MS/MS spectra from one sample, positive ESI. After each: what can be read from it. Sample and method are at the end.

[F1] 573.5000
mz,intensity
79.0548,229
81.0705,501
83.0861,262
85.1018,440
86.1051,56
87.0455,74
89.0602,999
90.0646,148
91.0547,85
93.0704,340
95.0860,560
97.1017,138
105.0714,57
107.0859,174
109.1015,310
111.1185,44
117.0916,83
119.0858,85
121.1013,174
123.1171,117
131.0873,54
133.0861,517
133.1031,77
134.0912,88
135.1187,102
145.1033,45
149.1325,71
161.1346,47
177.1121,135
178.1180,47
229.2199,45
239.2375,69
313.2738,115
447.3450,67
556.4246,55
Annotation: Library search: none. No confident formula. Low-mass fragments fit 149.1325 C11H17+, 123.1171 C9H15+, 121.1013 C9H13+, 119.0858 C9H11+, 117.0916 C6H13O2+, 109.1015 C8H13+, 107.0859 C8H11+, 97.1017 C7H13+, 95.0860 C7H11+, 93.0704 C7H9+, 91.0547 C7H7+, 89.0602 C4H9O2+, 85.1018 C6H13+, 83.0861 C6H11+, 81.0705 C6H9+, 79.0548 C6H7+. Possible markers: 89.0602 (polyethylene glycol unit). Eluted at 5.2 min.

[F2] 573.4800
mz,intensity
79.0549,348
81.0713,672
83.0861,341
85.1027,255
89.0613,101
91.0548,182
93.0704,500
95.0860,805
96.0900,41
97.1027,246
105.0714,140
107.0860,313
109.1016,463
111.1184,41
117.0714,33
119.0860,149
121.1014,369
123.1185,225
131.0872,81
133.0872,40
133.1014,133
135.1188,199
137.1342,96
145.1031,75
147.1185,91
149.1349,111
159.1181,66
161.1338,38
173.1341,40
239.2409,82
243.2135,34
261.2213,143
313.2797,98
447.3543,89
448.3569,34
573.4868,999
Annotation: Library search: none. No confident formula. Low-mass fragments fit 133.1014 C10H13+, 121.1014 C9H13+, 119.0860 C9H11+, 109.1016 C8H13+, 107.0860 C8H11+, 95.0860 C7H11+, 93.0704 C7H9+, 91.0548 C7H7+, 83.0861 C6H11+, 79.0549 C6H7+. Possible markers: 91.0548 (benzyl or tropylium). Eluted at 5.1 min.

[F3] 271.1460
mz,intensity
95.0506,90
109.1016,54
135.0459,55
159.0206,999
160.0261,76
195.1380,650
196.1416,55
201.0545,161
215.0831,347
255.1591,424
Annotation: Ion formula probably C14H24O3P+. A better scan would help confirm this. Eluted at 4.3 min.
Peak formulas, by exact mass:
  215.0831 C10H16O3P+ loss of C4H8
  159.0206 C6H8O3P+
  109.1016 C8H13+

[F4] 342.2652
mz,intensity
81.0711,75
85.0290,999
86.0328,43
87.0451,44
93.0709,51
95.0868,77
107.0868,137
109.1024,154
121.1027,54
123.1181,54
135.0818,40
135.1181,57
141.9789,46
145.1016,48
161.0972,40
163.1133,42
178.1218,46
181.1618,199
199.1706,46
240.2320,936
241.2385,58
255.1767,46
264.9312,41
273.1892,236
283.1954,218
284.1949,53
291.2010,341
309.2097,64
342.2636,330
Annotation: Composition C19H36NO4+; not identified further. A better scan would help confirm this. Eluted at 4.5 min.
Peak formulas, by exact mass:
  342.2636 C19H36NO4+ (precursor)
  240.2320 C15H30NO+
  199.1706 C12H23O2+
  161.0972 C11H13O+
  145.1016 C11H13+
  135.1181 C10H15+
  123.1181 C9H15+
  109.1024 C8H13+
  93.0709 C7H9+
  87.0451 C4H7O2+
  85.0290 C4H5O2+

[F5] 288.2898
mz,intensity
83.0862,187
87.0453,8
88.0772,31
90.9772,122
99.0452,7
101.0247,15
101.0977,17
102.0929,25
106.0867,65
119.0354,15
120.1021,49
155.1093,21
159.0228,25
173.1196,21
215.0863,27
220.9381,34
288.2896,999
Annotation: Composition C17H38NO2+; not identified further. Eluted at 4.4 min.

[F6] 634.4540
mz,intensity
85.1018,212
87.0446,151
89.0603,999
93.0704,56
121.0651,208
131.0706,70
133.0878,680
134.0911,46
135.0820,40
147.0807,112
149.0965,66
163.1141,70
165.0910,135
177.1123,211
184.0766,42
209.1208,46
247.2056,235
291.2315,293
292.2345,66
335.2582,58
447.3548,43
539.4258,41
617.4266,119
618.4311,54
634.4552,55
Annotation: [M+NH4]+ of C33H60O10; best candidate, uncertain: Nonoxynol-9, CCCCCCCCCc1ccc(OCCOCCOCCOCCOCCOCCOCCOCCOCCO)cc1. Eluted at 5.4 min.
Structure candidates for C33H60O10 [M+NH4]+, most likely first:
  Nonoxynol-9, CCCCCCCCCc1ccc(OCCOCCOCCOCCOCCOCCOCCOCCOCCO)cc1: 0.52
  CCCCCCC(C)(C)c1ccc(OCCOCCOCCOCCOCCOCCOCCOCCOCCO)cc1: 0.08
  CCC(C)CC(C)(CC)c1ccc(OCCOCCOCCOCCOCCOCCOCCOCCOCCO)cc1: 0.06
  CCC(C)CCC(CC)c1ccc(OCCOCCOCCOCCOCCOCCOCCOCCOCCO)cc1: 0.06
  something else: 0.28
Peak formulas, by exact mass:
  634.4552 C33H64NO10+ (precursor)
  617.4266 C33H61O10+ loss of NH3
  335.2582 C21H35O3+
  291.2315 C19H31O2+
  247.2056 C17H27O+
  184.0766 C12H10NO+
  177.1123 C8H17O4+
  165.0910 C10H13O2+
  149.0965 C10H13O+
  147.0807 C10H11O+
  131.0706 C6H11O3+
  121.0651 C8H9O+
  93.0704 C7H9+
  89.0603 C4H9O2+
  87.0446 C4H7O2+
  85.1018 C6H13+

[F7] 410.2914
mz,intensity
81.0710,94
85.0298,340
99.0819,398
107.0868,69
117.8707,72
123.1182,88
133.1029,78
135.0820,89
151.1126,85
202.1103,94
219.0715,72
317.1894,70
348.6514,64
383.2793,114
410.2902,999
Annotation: Ion formula probably C23H40NO5+. Eluted at 4.3 min.

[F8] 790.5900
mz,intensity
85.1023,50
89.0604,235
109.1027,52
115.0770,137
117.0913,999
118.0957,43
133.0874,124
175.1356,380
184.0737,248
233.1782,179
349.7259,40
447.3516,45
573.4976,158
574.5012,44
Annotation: Ion formula probably C39H84NO14+. A better scan would help confirm this. Eluted at 5.1 min.
Peak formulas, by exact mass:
  233.1782 C15H23NO+•
  184.0737 C9H12O4+•
  175.1356 C12H17N+•
  117.0913 C6H13O2+
  89.0604 C4H9O2+
  85.1023 C6H13+

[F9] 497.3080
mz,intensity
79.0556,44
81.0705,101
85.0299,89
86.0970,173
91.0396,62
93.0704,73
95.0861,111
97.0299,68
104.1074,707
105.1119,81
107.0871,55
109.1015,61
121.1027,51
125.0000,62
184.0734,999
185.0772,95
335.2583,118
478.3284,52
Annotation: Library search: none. No confident formula. Low-mass fragments fit 109.1015 C8H13+, 104.1074 C5H14NO+, 95.0861 C7H11+, 93.0704 C7H9+, 91.0396 C3H7O3+, 86.0970 C5H12N+, 81.0705 C6H9+. Possible markers: 104.1074 (choline). Eluted at 5.2 min.

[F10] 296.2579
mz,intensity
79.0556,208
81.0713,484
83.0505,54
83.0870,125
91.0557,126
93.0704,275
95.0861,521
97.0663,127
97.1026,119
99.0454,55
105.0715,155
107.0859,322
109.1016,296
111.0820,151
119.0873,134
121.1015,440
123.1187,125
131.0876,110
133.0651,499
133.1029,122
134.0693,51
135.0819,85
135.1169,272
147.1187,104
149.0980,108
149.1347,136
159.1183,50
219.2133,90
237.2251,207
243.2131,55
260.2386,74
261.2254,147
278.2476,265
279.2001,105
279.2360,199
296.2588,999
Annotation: Composition C18H34NO2+; not identified further. Eluted at 4.9 min.

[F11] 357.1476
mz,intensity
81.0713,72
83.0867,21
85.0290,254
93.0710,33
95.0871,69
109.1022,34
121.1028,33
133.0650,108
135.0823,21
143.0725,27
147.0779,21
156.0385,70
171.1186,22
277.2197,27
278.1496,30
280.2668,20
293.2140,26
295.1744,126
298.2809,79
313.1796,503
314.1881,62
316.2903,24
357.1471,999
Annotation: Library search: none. No confident formula. Low-mass fragments fit 109.1022 C8H13+, 85.0290 C4H5O2+. Eluted at 5.0 min.

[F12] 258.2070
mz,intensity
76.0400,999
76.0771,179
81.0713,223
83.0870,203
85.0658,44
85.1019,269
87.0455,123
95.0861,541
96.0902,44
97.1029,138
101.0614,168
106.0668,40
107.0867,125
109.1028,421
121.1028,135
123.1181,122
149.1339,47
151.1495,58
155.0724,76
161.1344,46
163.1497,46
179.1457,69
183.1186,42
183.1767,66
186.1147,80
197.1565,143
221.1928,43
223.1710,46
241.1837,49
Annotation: [M+H]+ of C14H27NO3; probably N-Lauroylglycine, CCCCCCCCCCCC(=O)NCC(=O)O or a near isomer. A better scan would help confirm this. Eluted at 5.1 min.
Structure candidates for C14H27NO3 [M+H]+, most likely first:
  N-Lauroylglycine, CCCCCCCCCCCC(=O)NCC(=O)O: 0.76
  something else: 0.24
Peak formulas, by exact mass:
  107.0867 C8H11+
  95.0861 C7H11+
  85.1019 C6H13+
  85.0658 C5H9O+
  76.0400 C2H6NO2+

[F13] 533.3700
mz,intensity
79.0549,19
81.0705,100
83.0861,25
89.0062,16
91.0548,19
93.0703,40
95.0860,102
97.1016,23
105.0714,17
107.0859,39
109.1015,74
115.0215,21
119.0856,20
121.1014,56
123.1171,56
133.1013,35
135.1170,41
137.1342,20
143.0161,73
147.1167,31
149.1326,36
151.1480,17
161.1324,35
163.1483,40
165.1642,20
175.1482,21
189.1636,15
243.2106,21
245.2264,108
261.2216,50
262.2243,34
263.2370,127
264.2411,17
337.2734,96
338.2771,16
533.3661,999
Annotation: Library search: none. Ranked ion formulas (unconfirmed): C28H53O9+ (score 0.39, explains 90%); C29H49N4O5+ (score 0.18, explains 94%). Low-mass fragments fit 165.1642 C12H21+, 163.1483 C12H19+, 161.1324 C12H17+, 151.1480 C11H19+, 149.1326 C11H17+, 147.1167 C11H15+, 135.1170 C10H15+, 133.1013 C10H13+, 123.1171 C9H15+, 121.1014 C9H13+, 119.0856 C9H11+, 109.1015 C8H13+, 107.0859 C8H11+, 97.1016 C7H13+, 95.0860 C7H11+, 93.0703 C7H9+, 91.0548 C7H7+, 83.0861 C6H11+, 81.0705 C6H9+, 79.0549 C6H7+. Eluted at 5.2 min.

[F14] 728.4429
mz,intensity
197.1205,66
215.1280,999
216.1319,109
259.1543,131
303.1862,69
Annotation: Ion C34H66NO15+, likely [M+NH4]+ of C34H62O15; structure open. Eluted at 4.5 min.
Structure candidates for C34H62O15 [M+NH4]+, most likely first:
  O=C(O)CCCCCCCC(=O)OCCOCCOCCOCCOCCOCCOCCOCCOC(=O)CCCCCCCC(=O)O (in silico): 0.15
  something else: 0.85
Peak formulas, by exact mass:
  259.1543 C13H23O5+
  215.1280 C11H19O4+

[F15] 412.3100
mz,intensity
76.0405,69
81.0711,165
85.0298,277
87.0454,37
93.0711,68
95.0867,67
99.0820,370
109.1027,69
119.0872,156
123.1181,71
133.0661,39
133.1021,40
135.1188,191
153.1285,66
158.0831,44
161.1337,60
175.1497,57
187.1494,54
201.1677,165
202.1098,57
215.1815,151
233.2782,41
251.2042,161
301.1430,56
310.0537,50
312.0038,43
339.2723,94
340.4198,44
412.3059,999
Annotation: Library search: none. No confident formula. Low-mass fragments fit 153.1285 C10H17O+, 133.1021 C10H13+. Eluted at 4.4 min.

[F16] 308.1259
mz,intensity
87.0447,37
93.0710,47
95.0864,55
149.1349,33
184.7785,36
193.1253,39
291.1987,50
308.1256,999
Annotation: Composition C17H19NNaO3+; not identified further. Another ion of the same compound would help confirm this. Eluted at 4.7 min.

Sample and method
Organism: Zea mays
Mass spectrometer: Q-Exactive
Study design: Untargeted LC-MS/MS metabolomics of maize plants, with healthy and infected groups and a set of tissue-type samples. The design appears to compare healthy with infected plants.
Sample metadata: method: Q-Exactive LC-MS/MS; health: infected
Dataset: 3D-Maize I
Accession: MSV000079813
